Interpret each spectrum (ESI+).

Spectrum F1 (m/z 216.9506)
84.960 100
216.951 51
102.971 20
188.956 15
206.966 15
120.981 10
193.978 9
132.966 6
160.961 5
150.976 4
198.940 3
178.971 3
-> Reads as inorganic or metal-containing ion. Estimated probability 0.80. Elutes at 32 s.

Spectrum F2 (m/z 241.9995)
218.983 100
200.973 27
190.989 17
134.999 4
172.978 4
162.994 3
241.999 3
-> Reads as inorganic or metal-containing ion. Estimated probability 0.80. Elutes at 32 s.

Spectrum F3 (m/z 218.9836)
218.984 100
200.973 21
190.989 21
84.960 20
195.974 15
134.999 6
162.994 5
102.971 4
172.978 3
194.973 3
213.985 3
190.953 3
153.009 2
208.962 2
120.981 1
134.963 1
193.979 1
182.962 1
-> Reads as inorganic or metal-containing ion. Estimated probability 0.80. Elutes at 32 s.

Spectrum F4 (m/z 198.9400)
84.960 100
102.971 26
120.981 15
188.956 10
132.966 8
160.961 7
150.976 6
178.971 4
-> Reads as inorganic or metal-containing ion. Estimated probability 0.80. Elutes at 33 s.

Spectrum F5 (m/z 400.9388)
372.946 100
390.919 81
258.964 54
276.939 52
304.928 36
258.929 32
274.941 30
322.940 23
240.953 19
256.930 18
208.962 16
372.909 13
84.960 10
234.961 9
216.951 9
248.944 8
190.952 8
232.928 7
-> Reads as inorganic or metal-containing ion. Estimated probability 0.80. Elutes at 33 s.

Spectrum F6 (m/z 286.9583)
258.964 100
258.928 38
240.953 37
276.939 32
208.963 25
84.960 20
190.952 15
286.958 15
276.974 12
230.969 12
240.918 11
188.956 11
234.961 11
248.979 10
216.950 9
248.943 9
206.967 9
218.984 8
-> Reads as inorganic or metal-containing ion. Estimated probability 0.80. Elutes at 33 s.

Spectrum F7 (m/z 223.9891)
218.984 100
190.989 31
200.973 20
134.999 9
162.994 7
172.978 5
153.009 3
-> Reads as metal adduct ion. Estimated probability 0.58. Elutes at 33 s.

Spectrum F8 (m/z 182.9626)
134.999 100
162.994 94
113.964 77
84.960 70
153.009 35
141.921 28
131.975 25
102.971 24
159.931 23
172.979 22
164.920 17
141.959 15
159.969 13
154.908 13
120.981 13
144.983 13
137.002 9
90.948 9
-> No confident formula. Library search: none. Elutes at 34 s.

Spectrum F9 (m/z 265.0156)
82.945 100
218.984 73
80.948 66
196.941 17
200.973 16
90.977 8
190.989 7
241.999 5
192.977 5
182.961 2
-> Reads as inorganic or metal-containing ion. Estimated probability 0.80. Elutes at 34 s.

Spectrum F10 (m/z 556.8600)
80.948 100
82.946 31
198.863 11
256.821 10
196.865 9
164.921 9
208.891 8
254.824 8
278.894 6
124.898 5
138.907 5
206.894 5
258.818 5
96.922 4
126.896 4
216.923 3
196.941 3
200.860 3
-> Reads as inorganic or metal-containing ion. Estimated probability 0.80. Elutes at 35 s.

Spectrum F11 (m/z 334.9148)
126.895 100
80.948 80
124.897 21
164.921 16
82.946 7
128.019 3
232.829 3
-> Reads as inorganic or metal-containing ion. Estimated probability 0.80. Elutes at 35 s.

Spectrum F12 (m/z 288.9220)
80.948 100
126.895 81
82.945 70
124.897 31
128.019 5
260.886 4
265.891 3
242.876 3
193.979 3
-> Reads as inorganic or metal-containing ion. Estimated probability 0.80. Elutes at 36 s.

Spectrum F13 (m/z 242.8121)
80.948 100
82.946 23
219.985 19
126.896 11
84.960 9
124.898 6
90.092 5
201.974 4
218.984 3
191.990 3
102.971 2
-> Reads as inorganic or metal-containing ion. Estimated probability 0.80. Elutes at 36 s.

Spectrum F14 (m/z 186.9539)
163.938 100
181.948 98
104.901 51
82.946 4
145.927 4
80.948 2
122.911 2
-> Reads as inorganic or metal-containing ion. Estimated probability 0.80. Elutes at 37 s.

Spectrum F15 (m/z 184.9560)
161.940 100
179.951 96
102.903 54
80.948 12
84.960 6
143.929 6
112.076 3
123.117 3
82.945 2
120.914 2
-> Reads as inorganic or metal-containing ion. Estimated probability 0.80. Elutes at 37 s.

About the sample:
Source given for the study: environmental samples
Instrument: Q Exactive
Preparation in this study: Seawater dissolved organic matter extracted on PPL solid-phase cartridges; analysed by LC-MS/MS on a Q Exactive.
Extract: PPL solid phase extraction
Setting: coastal survey (MBHUI)
Material: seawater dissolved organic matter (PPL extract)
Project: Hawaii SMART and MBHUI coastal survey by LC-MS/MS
Tags: DOM, Hawaii, Non-targeted LC-MS/MS
